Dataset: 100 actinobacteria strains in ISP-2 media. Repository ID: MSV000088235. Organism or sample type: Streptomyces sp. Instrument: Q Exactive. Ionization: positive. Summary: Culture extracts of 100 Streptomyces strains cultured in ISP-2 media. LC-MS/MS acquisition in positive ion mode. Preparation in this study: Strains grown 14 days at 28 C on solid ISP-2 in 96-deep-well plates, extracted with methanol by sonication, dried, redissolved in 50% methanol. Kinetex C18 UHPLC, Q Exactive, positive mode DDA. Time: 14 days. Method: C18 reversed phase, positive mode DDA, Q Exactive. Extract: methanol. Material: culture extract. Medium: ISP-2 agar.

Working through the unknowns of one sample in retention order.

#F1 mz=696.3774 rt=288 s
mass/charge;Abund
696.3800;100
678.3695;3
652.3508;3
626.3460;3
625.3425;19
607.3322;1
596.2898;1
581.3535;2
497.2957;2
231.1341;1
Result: Mass differences fit H2O to 678.3695. Formula candidates: C43H51N3NaO4+ (95% of fragment height). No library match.

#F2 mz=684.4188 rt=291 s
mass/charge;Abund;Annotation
666.3685;6;
666.3167;5;
665.3140;6;
652.3548;7;
436.2819;5;C23H38N3O5+
431.2513;9;C19H35N4O7+
422.3027;5;
418.2691;5;C23H36N3O4+
404.2904;9;C23H38N3O3+
390.2756;7;C22H36N3O3+
351.2281;15;C19H31N2O4+
344.2180;9;C16H30N3O5+
337.2124;12;C18H29N2O4+
333.2175;28;C19H29N2O3+
330.2027;12;C15H28N3O5+
326.2081;4;C16H28N3O4+
323.1972;9;C17H27N2O4+
319.2021;20;C18H27N2O3+
316.1874;5;C14H26N3O5+
305.1867;9;C17H25N2O3+
299.1962;4;C15H27N2O4+
232.1375;5;
231.1342;100;C10H19N2O4+
217.1186;38;C9H17N2O4+
215.1392;8;C10H19N2O3+
203.1030;4;C8H15N2O4+
201.1235;12;
197.1648;5;C11H21N2O+
187.1443;21;C9H19N2O2+
173.1286;15;C8H17N2O2+
167.0815;5;C8H11N2O2+
153.0911;6;C9H13O2+
Result: Best ion formula, uncertain: C33H58N5O10+.

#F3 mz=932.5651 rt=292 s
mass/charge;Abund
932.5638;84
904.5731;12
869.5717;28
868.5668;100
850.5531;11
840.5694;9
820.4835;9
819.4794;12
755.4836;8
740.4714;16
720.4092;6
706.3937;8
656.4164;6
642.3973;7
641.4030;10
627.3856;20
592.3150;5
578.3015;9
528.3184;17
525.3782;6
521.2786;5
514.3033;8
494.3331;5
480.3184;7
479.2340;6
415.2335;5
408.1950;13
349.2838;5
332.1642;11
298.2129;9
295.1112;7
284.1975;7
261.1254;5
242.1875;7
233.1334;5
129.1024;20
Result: Mass differences fit CO to 904.5731. Small ions: 129.1024 C6H13N2O+. No formula scored well. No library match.
